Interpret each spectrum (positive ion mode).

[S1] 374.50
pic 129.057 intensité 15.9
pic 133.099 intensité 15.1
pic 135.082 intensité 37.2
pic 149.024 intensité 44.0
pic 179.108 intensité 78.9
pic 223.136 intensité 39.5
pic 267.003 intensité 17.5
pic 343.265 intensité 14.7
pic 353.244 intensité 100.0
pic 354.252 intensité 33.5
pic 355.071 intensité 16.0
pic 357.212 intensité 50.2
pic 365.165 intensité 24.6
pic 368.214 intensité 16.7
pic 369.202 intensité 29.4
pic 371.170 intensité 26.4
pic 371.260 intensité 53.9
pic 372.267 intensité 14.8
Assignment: Likely siloxane background ion. A better scan would help confirm this. (p = 0.93). Eluted at 13.5 min.

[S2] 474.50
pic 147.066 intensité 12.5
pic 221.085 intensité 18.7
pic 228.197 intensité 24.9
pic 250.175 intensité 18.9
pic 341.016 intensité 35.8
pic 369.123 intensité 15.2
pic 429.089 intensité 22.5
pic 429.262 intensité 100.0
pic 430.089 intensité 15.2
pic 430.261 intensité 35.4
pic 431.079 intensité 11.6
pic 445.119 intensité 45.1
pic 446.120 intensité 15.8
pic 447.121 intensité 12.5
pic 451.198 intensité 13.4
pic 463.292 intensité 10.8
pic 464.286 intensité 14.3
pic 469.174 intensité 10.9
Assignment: Likely siloxane background ion. A better scan would help confirm this. (p = 0.93). Eluted at 13.5 min.

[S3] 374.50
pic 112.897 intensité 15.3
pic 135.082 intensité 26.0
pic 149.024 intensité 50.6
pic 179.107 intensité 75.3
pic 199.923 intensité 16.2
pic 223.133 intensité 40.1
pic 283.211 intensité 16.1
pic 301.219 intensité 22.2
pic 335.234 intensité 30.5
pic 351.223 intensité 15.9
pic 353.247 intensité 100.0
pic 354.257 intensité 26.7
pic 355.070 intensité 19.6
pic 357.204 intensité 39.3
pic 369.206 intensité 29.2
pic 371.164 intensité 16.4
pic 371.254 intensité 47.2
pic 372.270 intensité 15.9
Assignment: Likely siloxane background ion. A better scan would help confirm this. (p = 0.93). Eluted at 13.5 min.

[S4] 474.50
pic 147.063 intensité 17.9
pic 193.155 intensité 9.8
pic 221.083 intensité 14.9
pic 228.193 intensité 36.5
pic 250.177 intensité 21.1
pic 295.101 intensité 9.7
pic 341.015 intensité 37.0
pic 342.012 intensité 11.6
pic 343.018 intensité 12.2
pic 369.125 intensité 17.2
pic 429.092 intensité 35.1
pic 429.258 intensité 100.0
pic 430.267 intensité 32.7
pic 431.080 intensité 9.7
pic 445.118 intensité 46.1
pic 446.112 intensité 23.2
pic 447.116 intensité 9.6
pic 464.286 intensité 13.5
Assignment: Likely siloxane background ion. A better scan would help confirm this. (p = 0.93). Eluted at 13.5 min.

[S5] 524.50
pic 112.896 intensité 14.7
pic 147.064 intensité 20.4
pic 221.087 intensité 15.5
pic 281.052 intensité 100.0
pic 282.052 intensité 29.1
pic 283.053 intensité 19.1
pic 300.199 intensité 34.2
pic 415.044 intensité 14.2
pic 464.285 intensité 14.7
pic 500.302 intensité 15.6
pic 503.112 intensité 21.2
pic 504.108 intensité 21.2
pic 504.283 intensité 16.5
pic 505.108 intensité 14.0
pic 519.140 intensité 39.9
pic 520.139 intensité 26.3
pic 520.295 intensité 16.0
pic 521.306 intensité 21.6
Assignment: Likely siloxane background ion. A better scan would help confirm this. (p = 0.93). Eluted at 13.5 min.

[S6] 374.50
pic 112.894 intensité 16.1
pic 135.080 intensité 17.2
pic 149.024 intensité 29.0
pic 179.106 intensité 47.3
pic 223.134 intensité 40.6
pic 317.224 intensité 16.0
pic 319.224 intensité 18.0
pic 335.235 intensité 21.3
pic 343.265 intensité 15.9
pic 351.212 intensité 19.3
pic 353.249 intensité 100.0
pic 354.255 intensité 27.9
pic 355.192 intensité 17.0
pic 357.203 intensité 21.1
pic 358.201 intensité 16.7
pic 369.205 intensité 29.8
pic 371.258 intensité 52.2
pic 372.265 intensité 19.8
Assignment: Likely siloxane background ion. A better scan would help confirm this. (p = 0.93). Eluted at 13.5 min.

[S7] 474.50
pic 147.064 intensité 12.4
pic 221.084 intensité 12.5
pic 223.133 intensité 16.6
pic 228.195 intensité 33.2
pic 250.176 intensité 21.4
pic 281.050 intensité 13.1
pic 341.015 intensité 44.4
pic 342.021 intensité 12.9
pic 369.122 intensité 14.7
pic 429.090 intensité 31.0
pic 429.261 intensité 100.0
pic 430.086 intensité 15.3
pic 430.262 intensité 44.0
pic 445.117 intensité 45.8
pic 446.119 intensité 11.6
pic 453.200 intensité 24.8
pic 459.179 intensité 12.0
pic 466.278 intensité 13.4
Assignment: Likely siloxane background ion. A better scan would help confirm this. (p = 0.93). Eluted at 13.5 min.

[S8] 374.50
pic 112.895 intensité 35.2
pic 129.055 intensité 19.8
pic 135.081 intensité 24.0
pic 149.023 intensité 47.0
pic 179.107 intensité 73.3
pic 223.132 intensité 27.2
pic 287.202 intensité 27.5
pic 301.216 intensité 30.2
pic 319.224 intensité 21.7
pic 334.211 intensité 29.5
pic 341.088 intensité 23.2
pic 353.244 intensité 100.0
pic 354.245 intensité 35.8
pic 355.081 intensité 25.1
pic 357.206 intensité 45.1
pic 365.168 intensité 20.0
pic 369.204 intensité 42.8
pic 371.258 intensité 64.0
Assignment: Likely siloxane background ion. A better scan would help confirm this. (p = 0.93). Eluted at 13.5 min.

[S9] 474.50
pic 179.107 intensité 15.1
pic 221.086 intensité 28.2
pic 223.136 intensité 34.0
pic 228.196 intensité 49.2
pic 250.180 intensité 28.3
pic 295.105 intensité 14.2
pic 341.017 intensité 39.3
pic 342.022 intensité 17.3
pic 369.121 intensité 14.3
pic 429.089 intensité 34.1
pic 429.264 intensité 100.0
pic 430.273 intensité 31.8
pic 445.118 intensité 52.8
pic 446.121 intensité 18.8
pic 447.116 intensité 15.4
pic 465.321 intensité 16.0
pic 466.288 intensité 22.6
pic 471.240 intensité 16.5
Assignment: Likely siloxane background ion. A better scan would help confirm this. (p = 0.93). Eluted at 13.5 min.

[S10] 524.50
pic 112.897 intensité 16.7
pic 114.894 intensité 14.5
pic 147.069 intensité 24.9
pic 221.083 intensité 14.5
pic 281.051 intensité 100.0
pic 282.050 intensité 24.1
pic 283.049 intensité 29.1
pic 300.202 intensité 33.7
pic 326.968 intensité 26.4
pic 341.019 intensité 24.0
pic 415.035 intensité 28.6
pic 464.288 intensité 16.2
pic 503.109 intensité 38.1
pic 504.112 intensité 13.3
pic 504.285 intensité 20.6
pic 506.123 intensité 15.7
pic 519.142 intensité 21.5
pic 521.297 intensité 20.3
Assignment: Likely siloxane background ion. A better scan would help confirm this. (p = 0.93). Eluted at 13.5 min.

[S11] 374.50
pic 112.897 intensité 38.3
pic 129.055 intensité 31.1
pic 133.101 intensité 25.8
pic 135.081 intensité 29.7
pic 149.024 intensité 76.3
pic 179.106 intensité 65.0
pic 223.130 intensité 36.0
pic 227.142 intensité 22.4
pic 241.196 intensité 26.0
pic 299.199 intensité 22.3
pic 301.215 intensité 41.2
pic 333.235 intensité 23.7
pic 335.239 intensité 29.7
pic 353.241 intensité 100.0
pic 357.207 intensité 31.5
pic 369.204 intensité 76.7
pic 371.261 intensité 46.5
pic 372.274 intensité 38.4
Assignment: Likely siloxane background ion. A better scan would help confirm this. (p = 0.93). Eluted at 13.6 min.

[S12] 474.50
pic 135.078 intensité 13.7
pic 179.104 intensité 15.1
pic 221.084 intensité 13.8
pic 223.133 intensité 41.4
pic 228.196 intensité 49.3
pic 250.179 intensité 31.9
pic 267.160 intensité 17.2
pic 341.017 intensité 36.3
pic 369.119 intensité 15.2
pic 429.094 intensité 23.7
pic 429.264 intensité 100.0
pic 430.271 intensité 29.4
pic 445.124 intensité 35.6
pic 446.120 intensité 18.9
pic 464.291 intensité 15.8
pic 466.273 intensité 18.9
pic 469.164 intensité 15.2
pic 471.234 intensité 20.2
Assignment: Likely siloxane background ion. A better scan would help confirm this. (p = 0.93). Eluted at 13.6 min.

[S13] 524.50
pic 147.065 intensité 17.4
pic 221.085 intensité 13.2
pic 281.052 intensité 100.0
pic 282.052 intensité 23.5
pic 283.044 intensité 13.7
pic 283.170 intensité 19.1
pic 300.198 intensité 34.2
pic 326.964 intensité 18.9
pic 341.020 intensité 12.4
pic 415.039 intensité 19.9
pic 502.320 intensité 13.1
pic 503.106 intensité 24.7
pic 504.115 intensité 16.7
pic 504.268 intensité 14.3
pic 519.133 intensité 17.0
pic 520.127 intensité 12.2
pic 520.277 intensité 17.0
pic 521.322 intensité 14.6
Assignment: Likely siloxane background ion. A better scan would help confirm this. (p = 0.93). Eluted at 13.6 min.

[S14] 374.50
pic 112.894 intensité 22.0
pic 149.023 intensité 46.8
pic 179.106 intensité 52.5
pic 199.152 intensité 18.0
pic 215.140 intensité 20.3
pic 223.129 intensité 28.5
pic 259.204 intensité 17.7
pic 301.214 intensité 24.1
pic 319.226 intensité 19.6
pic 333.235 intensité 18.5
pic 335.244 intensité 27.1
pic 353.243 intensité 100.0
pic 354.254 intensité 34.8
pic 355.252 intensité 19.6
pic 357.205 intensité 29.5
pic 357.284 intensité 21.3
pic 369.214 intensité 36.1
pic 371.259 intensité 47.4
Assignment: Likely siloxane background ion. A better scan would help confirm this. (p = 0.93). Eluted at 13.6 min.

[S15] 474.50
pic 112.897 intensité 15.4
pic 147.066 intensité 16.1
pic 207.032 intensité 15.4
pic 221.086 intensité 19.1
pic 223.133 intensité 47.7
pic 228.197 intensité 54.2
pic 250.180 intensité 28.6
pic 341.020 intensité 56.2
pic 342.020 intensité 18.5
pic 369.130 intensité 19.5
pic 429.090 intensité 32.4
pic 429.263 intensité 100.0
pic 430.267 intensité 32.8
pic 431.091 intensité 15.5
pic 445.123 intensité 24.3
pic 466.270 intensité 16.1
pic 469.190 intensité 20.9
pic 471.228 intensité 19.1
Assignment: Likely siloxane background ion. A better scan would help confirm this. (p = 0.93). Eluted at 13.6 min.

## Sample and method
Species: Homo sapiens
Acquired on: TripleTOF 5600+
This injection: clinical group: NASH without carcinoma; method: SWATH positive mode; material: serum
Dataset: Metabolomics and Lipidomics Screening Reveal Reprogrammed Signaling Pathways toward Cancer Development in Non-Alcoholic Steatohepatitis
Keywords: NASH, HCC, Cancer, Metabolomics
